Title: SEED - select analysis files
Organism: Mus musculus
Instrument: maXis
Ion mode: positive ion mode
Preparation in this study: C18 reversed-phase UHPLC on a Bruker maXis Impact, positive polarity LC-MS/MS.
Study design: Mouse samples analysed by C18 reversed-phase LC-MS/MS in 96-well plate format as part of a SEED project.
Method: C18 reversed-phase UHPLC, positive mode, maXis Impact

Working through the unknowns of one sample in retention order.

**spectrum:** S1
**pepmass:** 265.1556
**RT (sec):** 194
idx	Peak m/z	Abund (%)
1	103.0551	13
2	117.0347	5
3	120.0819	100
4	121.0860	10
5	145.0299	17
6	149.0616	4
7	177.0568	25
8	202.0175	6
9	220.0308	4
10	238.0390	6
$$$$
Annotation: Likely Phenylalanylvaline, CC(C)C(NC(=O)C(N)Cc1ccccc1)C(=O)O or a close isomer (C14H20N2O3, [M+H]+). Class: Carboxylic acids and derivatives.
Peak formulas, by exact mass: 103.0551 = C8H7+; 117.0347 = C8H5O+; 120.0819 = C8H10N+; 145.0299 = C9H5O2+; 149.0616 = C9H9O2+; 177.0568 = C10H9O3+ loss of C4H12N2
Chance of each structure for C14H20N2O3 [M+H]+: Phenylalanylvaline, CC(C)C(NC(=O)C(N)Cc1ccccc1)C(=O)O: 0.48; something else: 0.52

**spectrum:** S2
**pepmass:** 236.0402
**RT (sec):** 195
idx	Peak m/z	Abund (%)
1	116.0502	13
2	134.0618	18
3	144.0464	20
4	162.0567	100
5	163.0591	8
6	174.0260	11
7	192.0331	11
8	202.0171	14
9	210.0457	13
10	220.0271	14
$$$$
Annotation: Ranked ion formulas (unconfirmed): C11H10NO3S+ (52% of fragment height).

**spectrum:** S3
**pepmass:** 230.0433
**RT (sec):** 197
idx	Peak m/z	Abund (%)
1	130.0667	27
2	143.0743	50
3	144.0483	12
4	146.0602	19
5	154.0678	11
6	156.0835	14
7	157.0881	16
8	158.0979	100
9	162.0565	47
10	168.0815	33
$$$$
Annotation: Ion formula probably C10H9NNaO4+. Some main peaks are unassigned, so the spectrum may be mixed.

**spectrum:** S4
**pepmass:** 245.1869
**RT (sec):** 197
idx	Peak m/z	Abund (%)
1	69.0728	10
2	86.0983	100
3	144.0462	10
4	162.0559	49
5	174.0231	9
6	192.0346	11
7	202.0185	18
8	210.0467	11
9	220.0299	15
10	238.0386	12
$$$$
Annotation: Tentatively H-Leu-Ile-OH, CCC(C)C(NC(=O)C(N)CC(C)C)C(=O)O or a related isomer (C12H24N2O3, [M+H]+). Some main peaks are unassigned, so the spectrum may be mixed.

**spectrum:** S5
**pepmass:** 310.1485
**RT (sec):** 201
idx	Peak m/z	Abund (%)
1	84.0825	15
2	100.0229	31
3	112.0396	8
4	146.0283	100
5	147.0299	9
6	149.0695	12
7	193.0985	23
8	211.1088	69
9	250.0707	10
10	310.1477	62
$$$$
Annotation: Low-mass fragments fit 84.0825 C5H10N+.

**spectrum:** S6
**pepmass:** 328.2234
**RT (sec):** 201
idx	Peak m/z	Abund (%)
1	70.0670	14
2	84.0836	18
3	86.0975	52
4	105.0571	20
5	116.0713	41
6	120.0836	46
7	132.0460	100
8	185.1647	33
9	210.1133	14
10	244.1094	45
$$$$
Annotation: Tentatively Leu-Val-Pro, CC(C)CC(N)C(=O)NC(C(=O)N1CCCC1C(=O)O)C(C)C or a related isomer (C16H29N3O4, [M+H]+).
Peak formulas, by exact mass: 70.0670 = C4H8N+; 86.0975 = C5H12N+; 105.0571 = C4H9O3+; 116.0713 = C5H10NO2+; 132.0460 = C8H6NO+; 185.1647 = C10H21N2O+; 210.1133 = C11H16NO3+

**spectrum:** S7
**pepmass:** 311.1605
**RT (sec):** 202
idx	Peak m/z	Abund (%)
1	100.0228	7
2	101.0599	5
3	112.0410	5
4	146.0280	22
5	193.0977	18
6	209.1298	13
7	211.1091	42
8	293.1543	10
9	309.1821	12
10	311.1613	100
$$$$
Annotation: Likely formula C15H22N2O5 ([M+H]+, ion C15H23N2O5+). A better scan would help confirm this.
Peak formulas, by exact mass: 101.0599 = C5H9O2+; 112.0410 = C5H6NO2+; 193.0977 = C10H13N2O2+; 209.1298 = C11H17N2O2+; 211.1091 = C10H15N2O3+; 293.1543 = C15H21N2O4+ loss of H2O; 311.1613 = C15H23N2O5+ (precursor)

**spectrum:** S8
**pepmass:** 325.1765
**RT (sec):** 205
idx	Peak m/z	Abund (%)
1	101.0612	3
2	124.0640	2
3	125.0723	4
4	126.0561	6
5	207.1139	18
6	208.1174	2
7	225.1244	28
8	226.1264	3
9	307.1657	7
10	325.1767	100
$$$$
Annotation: Ranked ion formulas (unconfirmed): C16H25N2O5+ (94% of fragment height). If right, neutral C16H24N2O5, [M+H]+. If C16H25N2O5+: assigned ions: 307.1657 C16H23N2O4+, 225.1244 C11H17N2O3+, 207.1139 C11H15N2O2+, 126.0561 C6H8NO2+, 125.0723 C6H9N2O+, 101.0612 C5H9O2+. Neutral losses: H2O to 307.1657.

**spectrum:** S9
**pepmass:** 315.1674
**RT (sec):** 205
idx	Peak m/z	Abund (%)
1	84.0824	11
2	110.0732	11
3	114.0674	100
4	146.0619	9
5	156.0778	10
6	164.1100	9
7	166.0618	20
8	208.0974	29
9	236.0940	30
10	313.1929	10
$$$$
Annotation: Ranked ion formulas (unconfirmed): C13H23N4O5+ (80% of fragment height). Low-mass fragments fit 84.0824 C5H10N+.

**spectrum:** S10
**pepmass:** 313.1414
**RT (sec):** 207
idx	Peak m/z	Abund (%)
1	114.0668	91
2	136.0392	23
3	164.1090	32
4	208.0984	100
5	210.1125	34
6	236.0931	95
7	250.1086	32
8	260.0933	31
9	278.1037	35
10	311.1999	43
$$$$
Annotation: Ion formula probably C14H21N2O6+. The call may need more than this one scan.
Peak formulas, by exact mass: 136.0392 = C7H6NO2+; 164.1090 = C10H14NO+; 208.0984 = C11H14NO3+; 210.1125 = C11H16NO3+; 236.0931 = C12H14NO4+ loss of C2H7NO2; 250.1086 = C13H16NO4+ loss of CH5NO2; 260.0933 = C14H14NO4+ loss of 2 H2O + NH3; 278.1037 = C14H16NO5+ loss of H2O + NH3

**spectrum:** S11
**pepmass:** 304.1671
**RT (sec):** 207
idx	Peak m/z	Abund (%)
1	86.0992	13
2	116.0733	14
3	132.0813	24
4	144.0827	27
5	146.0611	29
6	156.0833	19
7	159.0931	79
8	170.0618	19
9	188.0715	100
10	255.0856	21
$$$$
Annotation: Tentatively Val-trp, CC(C)C(N)C(=O)NC(Cc1c[nH]c2ccccc12)C(=O)O or a related isomer (C16H21N3O3, [M+H]+). Class: Carboxylic acids and derivatives.
Peak formulas, by exact mass: 132.0813 = C9H10N+; 144.0827 = C10H10N+; 146.0611 = C9H8NO+; 156.0833 = C11H10N+; 159.0931 = C10H11N2+; 170.0618 = C11H8NO+; 188.0715 = C11H10NO2+
Chance of each structure: Val-trp, CC(C)C(N)C(=O)NC(Cc1c[nH]c2ccccc12)C(=O)O as [M+H]+: 0.45; 2-(2-aminopentanoylamino)-3-(1H-indol-3-yl)propanoic acid, CCCC(N)C(=O)NC(Cc1c[nH]c2ccccc12)C(=O)O as [M+H]+: 0.08; 3-(1H-indol-3-yl)-2-(pent-4-enoylamino)propanoic acid, C=CCCC(=O)NC(Cc1c[nH]c2ccccc12)C(=O)O as [M+NH4]+: 0.06; tryptophylvaline, CC(C)C(NC(=O)C(N)Cc1c[nH]c2ccccc12)C(=O)O as [M+H]+: 0.06; something else: 0.35

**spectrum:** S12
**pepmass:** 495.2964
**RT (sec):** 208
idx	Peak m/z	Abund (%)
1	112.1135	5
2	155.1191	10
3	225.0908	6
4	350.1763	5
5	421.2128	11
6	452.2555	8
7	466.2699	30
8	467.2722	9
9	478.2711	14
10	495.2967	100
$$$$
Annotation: Likely formula C28H38N4O4 ([M+H]+, ion C28H39N4O4+). Class: Macrolactams.
Peak formulas, by exact mass: 112.1135 = C7H14N+; 155.1191 = C8H15N2O+; 350.1763 = C22H24NO3+; 421.2128 = C25H29N2O4+ loss of C3H10N2; 452.2555 = C26H34N3O4+ loss of C2H5N; 466.2699 = C27H36N3O4+ loss of CH3N; 478.2711 = C28H36N3O4+ loss of NH3; 495.2967 = C28H39N4O4+ (precursor)
Chance of each structure for C28H38N4O4 [M+H]+: O=C1CC2NCCCNCCCCN(CCCN1)C(=O)CCc1ccc(O)c(c1)Oc1ccc2cc1 (in silico): 0.17; something else: 0.83

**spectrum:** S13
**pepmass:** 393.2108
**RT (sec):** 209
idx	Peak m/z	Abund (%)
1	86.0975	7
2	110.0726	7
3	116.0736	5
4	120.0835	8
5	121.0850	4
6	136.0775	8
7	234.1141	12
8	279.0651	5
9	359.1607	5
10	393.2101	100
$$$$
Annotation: Low-mass fragments fit 86.0975 C5H12N+.

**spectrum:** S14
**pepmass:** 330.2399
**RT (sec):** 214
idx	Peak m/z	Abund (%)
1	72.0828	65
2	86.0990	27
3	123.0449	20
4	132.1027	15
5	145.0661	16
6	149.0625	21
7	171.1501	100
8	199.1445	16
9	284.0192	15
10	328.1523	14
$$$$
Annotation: Likely formula C16H31N3O4 ([M+H]+, ion C16H32N3O4+). A better scan would help confirm this.
Peak formulas, by exact mass: 72.0828 = C4H10N+; 123.0449 = C7H7O2+; 132.1027 = C6H14NO2+; 145.0661 = C10H9O+; 149.0625 = C9H9O2+; 171.1501 = C9H19N2O+; 199.1445 = C10H19N2O2+

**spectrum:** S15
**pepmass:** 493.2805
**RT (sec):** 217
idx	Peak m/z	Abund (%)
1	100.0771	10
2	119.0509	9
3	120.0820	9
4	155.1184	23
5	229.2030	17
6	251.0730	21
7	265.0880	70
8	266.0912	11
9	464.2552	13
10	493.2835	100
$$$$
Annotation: Tentatively O=C1CC2NCCCNCCCCN(CCCN1)C(=O)C1c3c(cccc32)OC1c1ccc(O)cc1 or a related isomer (C28H36N4O4, [M+H]+).
Peak formulas, by exact mass: 100.0771 = C5H10NO+; 119.0509 = C8H7O+; 120.0820 = C8H10N+; 155.1184 = C8H15N2O+; 229.2030 = C11H25N4O+; 251.0730 = C16H11O3+; 265.0880 = C17H13O3+; 464.2552 = C27H34N3O4+ loss of CH3N; 493.2835 = C28H37N4O4+ (precursor)
Chance of each structure for C28H36N4O4 [M+H]+: O=C1C2c3cc(ccc3OC2c2ccc(O)cc2)C2CC(O)=NCCCN1CCCCNCCCN2: 0.27; O=C1CC2NCCCNCCCCN(CCCN1)C(=O)C=Cc1ccc(O)c(c1)Oc1ccc2cc1: 0.15; O=C1CC2NCCCNCCCCN(CCCN1)C(=O)C1c3c(cccc32)OC1c1ccc(O)cc1: 0.14; something else: 0.44

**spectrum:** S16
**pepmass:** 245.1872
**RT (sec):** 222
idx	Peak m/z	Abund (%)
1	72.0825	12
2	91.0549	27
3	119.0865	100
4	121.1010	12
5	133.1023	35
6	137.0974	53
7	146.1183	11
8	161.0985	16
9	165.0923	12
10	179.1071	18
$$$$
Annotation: Ranked ion formulas (unconfirmed): C12H25N2O3+ (79% of fragment height). Low-mass fragments fit 72.0825 C4H10N+.

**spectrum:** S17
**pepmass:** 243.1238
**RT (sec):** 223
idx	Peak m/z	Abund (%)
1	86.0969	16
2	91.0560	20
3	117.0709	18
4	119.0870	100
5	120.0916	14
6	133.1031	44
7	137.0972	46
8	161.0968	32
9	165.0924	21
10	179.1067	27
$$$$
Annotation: Ranked ion formulas (unconfirmed): C13H15N4O+ (82% of fragment height). Neutral losses: CH2O2 + H2O to 179.1067. Low-mass fragments fit 119.0870 C9H11+, 86.0969 C5H12N+.

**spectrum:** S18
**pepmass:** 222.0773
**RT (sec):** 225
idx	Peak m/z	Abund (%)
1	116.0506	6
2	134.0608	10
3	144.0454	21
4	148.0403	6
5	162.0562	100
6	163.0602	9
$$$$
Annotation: Likely formula C11H11NO4 ([M+H]+, ion C11H12NO4+). A better scan would help confirm this.
Peak formulas, by exact mass: 116.0506 = C8H6N+; 134.0608 = C8H8NO+ loss of C3H4O3; 144.0454 = C9H6NO+ loss of C2H6O3; 148.0403 = C8H6NO2+ loss of C3H6O2; 162.0562 = C9H8NO2+ loss of C2H4O2
Chance of each structure for C11H11NO4 [M+H]+: Methyl 5-hydroxyoxindole-3-acetate, COC(=O)CC1C(=O)Nc2ccc(O)cc21: 0.10; 3,5-dihydroxy-3-(2-oxopropyl)-1H-indol-2-one, CC(=O)CC1(O)C(=O)Nc2ccc(O)cc21: 0.04; something else: 0.86

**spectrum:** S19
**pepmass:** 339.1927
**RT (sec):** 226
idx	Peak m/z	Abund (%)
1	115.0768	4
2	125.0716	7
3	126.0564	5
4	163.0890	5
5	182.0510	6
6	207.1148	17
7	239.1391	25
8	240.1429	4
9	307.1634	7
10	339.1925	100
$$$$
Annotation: Ion formula probably C17H27N2O5+.
Peak formulas, by exact mass: 115.0768 = C6H11O2+; 125.0716 = C6H9N2O+; 126.0564 = C6H8NO2+; 163.0890 = C9H11N2O+; 207.1148 = C11H15N2O2+; 239.1391 = C12H19N2O3+

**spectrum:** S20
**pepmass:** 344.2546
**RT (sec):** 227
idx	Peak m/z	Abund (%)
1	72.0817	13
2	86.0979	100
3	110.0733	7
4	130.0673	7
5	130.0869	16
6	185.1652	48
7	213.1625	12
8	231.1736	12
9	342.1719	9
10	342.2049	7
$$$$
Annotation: Tentatively Val-Leu-Ile, CCC(C)C(NC(=O)C(CC(C)C)NC(=O)C(N)C(C)C)C(=O)O or a related isomer (C17H33N3O4, [M+H]+). Class: Polypeptides.
Peak formulas, by exact mass: 72.0817 = C4H10N+; 86.0979 = C5H12N+; 130.0673 = C9H8N+; 130.0869 = C6H12NO2+; 185.1652 = C10H21N2O+; 213.1625 = C11H21N2O2+; 231.1736 = C11H23N2O3+
Chance of each structure for C17H33N3O4 [M+H]+: Val-Ile-Ile, CCC(C)C(NC(=O)C(NC(=O)C(N)C(C)C)C(C)CC)C(=O)O: 0.06; Val-Ile-Leu, CCC(C)C(NC(=O)C(N)C(C)C)C(=O)NC(CC(C)C)C(=O)O: 0.04; Val-Leu-Ile, CCC(C)C(NC(=O)C(CC(C)C)NC(=O)C(N)C(C)C)C(=O)O: 0.03; something else: 0.87

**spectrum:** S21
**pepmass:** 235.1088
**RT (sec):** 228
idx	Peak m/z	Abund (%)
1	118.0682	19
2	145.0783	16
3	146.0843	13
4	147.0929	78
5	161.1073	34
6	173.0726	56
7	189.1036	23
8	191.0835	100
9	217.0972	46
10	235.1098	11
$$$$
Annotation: [M+H]+ of C12H14N2O3; best candidate, uncertain: 4-(2-hydroxyethyl)-6,7-dimethyl-1H-quinoxaline-2,3-dione, Cc1cc2[nH]c(=O)c(=O)n(CCO)c2cc1C.
Peak formulas, by exact mass: 145.0783 = C9H9N2+ loss of C3H6O3; 147.0929 = C9H11N2+ loss of C3H4O3; 161.1073 = C10H13N2+ loss of C2H2O3; 173.0726 = C10H9N2O+ loss of C2H6O2; 189.1036 = C11H13N2O+ loss of CH2O2; 191.0835 = C10H11N2O2+ loss of C2H4O; 217.0972 = C12H13N2O2+ loss of H2O; 235.1098 = C12H15N2O3+ (precursor)
Chance of each structure for C12H14N2O3 [M+H]+: 4-(2-hydroxyethyl)-6,7-dimethyl-1H-quinoxaline-2,3-dione, Cc1cc2[nH]c(=O)c(=O)n(CCO)c2cc1C: 0.58; something else: 0.42

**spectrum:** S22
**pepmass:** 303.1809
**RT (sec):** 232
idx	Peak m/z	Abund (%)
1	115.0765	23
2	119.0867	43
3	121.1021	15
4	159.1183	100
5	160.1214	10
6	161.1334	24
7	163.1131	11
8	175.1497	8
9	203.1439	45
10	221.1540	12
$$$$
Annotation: Likely formula C15H26O6 ([M+H]+, ion C15H27O6+).
Peak formulas, by exact mass: 115.0765 = C6H11O2+; 119.0867 = C9H11+; 121.1021 = C9H13+; 159.1183 = C12H15+; 161.1334 = C12H17+; 163.1131 = C11H15O+; 175.1497 = C13H19+; 203.1439 = C14H19O+; 221.1540 = C14H21O2+ loss of CH6O4

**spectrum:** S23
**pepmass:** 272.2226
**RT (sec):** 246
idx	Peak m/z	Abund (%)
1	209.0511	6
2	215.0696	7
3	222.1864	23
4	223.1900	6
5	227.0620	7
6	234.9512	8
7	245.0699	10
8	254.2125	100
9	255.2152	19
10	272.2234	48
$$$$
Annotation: [M+H]+ of C15H29NO3; best candidate, uncertain: COC(=O)CCCCCCCC1CCC(O)C(C)N1.
Peak formulas, by exact mass: 222.1864 = C14H24NO+ loss of CH6O2; 254.2125 = C15H28NO2+ loss of H2O; 272.2234 = C15H30NO3+ (precursor)
Chance of each structure for C15H29NO3 [M+H]+: COC(=O)CCCCCCCC1CCC(O)C(C)N1: 0.51; something else: 0.49

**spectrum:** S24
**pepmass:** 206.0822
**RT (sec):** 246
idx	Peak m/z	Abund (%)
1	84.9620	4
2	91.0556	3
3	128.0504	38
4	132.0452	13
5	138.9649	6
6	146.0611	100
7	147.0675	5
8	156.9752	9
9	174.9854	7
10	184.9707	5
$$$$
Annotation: [M+H]+ of C11H11NO3; best candidate, uncertain: Methyl oxindole-3-acetate, COC(=O)CC1C(=O)Nc2ccccc21. Class: Indoles and derivatives.
Peak formulas, by exact mass: 128.0504 = C9H6N+ loss of C2H6O3; 132.0452 = C8H6NO+ loss of C3H6O2; 146.0611 = C9H8NO+ loss of C2H4O2
Chance of each structure for C11H11NO3 [M+H]+: Methyl oxindole-3-acetate, COC(=O)CC1C(=O)Nc2ccccc21: 0.69; 2-(4-oxo-2,3-dihydro-1H-quinolin-2-yl)acetic acid, O=C(O)CC1CC(=O)c2ccccc2N1: 0.04; something else: 0.27

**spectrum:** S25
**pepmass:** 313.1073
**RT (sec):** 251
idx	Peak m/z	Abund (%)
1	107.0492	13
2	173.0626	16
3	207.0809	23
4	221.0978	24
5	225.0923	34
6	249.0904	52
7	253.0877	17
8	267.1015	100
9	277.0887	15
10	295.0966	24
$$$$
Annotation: Likely formula C18H16O5 ([M+H]+, ion C18H17O5+).
Peak formulas, by exact mass: 107.0492 = C7H7O+; 173.0626 = C11H9O2+; 207.0809 = C15H11O+; 221.0978 = C16H13O+ loss of C2H4O4; 225.0923 = C15H13O2+ loss of C3H4O3; 249.0904 = C17H13O2+ loss of CH2O2 + H2O; 253.0877 = C16H13O3+ loss of C2H4O2; 267.1015 = C17H15O3+ loss of CH2O2; 277.0887 = C18H13O3+ loss of 2 H2O; 295.0966 = C18H15O4+ loss of H2O

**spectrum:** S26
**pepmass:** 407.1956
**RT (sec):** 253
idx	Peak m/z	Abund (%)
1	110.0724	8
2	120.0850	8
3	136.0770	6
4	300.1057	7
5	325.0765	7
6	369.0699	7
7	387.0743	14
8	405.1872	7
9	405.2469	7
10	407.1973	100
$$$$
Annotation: Composition C22H28N2NaO4+; not identified further. This ion alone may not settle the call.

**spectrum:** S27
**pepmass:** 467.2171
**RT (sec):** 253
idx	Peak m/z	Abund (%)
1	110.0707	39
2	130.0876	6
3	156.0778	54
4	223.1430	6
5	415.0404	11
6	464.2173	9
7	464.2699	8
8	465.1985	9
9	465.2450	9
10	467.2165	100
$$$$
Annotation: Unknown.

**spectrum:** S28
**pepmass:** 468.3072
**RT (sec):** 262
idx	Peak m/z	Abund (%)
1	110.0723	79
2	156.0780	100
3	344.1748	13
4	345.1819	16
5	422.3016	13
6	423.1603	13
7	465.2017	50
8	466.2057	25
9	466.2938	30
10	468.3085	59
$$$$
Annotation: Neutral losses: CH2O2 to 422.3016.

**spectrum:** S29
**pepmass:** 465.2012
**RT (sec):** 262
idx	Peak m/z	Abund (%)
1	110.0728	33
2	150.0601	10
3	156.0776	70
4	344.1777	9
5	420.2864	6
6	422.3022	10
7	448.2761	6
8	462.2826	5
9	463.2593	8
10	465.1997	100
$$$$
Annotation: Likely formula C24H30N2O6 ([M+Na]+, ion C24H30N2NaO6+). Class: Cinnamic acids and derivatives. This ion alone may not settle the call.

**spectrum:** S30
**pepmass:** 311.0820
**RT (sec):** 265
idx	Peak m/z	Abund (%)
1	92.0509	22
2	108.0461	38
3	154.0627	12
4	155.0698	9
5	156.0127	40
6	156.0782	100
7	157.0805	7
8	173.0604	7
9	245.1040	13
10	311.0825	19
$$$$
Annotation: Likely Sulfadimethoxine, COc1cc(NS(=O)(=O)c2ccc(N)cc2)nc(OC)n1 (C12H14N4O4S, [M+H]+). Class: Benzene and substituted derivatives.
Peak formulas, by exact mass: 92.0509 = C6H6N+ (*c1ccc(N)cc1); 108.0461 = C6H6NO+; 154.0627 = C6H8N3O2+ (*Nc1cc(OC)nc(OC)n1); 156.0127 = C6H6NO2S+ (*S(=O)(=O)c1ccc(N)cc1); 156.0782 = C6H10N3O2+ (*Nc1cc(OC)nc(OC)n1); 245.1040 = C12H13N4O2+ loss of H2O2S; 311.0825 = C12H15N4O4S+ (precursor)
Chance of each structure for C12H14N4O4S [M+H]+: Sulfadimethoxine, COc1cc(NS(=O)(=O)c2ccc(N)cc2)nc(OC)n1: 0.79; sulphamoprine, COc1cc(OC)nc(NS(=O)(=O)c2ccc(N)cc2)n1: 0.09; Sulfadoxine, COc1ncnc(NS(=O)(=O)c2ccc(N)cc2)c1OC: 0.05; something else: 0.07

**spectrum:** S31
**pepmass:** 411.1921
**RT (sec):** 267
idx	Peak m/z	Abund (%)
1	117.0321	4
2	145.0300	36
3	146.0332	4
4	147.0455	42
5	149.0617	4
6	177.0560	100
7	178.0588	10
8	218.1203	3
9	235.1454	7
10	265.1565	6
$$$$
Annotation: Likely COc1cc(C=CC(=O)NCCCCNC(=O)C=Cc2ccc(O)cc2)ccc1O (C23H26N2O5, [M+H]+). Class: Cinnamic acids and derivatives.
Peak formulas, by exact mass: 145.0300 = C9H5O2+; 147.0455 = C9H7O2+ coumaroyl acylium; 177.0560 = C10H9O3+ feruloyl acylium; 235.1454 = C13H19N2O2+ (*NCCCCNC(=O)C=Cc1ccc(O)cc1); 265.1565 = C14H21N2O3+
Chance of each structure for C23H26N2O5 [M+H]+: COc1cc(C=CC(=O)NCCCCNC(=O)C=Cc2ccc(O)cc2)ccc1O: 0.72; Coumaroyl feruloylputrescine, COc1cc(C=CC(=O)N(CCCCN)C(=O)C=Cc2ccc(O)cc2)ccc1O: 0.04; something else: 0.24

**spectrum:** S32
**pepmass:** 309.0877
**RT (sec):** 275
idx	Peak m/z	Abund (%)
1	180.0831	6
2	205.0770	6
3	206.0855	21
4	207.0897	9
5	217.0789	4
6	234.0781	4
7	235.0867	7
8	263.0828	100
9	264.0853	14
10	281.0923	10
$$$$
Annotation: Likely Flazin, O=C(O)c1cc2c([nH]c3ccccc32)c(-c2ccc(CO)o2)n1 (C17H12N2O4, [M+H]+). Class: Harmala alkaloids.
Peak formulas, by exact mass: 180.0831 = C13H10N+; 205.0770 = C14H9N2+; 235.0867 = C15H11N2O+ loss of C2H2O3; 263.0828 = C16H11N2O2+ loss of CH2O2; 281.0923 = C16H13N2O3+ loss of CO
Chance of each structure for C17H12N2O4 [M+H]+: Flazin, O=C(O)c1cc2c([nH]c3ccccc32)c(-c2ccc(CO)o2)n1: 0.80; something else: 0.20

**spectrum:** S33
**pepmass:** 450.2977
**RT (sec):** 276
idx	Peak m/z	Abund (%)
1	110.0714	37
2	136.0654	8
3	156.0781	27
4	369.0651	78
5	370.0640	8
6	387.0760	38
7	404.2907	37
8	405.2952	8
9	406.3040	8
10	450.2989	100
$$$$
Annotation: Likely formula C24H39N3O5 ([M+H]+, ion C24H40N3O5+).

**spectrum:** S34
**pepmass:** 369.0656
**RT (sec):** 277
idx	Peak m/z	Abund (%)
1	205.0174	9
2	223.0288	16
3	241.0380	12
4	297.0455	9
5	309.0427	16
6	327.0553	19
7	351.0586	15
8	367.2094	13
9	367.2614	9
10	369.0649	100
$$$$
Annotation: Ion formula probably C19H14ClN2O4+.
Peak formulas, by exact mass: 205.0174 = C10H6ClN2O+; 297.0455 = C16H10ClN2O2+ loss of C3H4O2; 309.0427 = C17H10ClN2O2+ loss of C2H4O2; 327.0553 = C17H12ClN2O3+ loss of C2H2O; 351.0586 = C19H12ClN2O3+ loss of H2O; 369.0649 = C19H14ClN2O4+ (precursor)
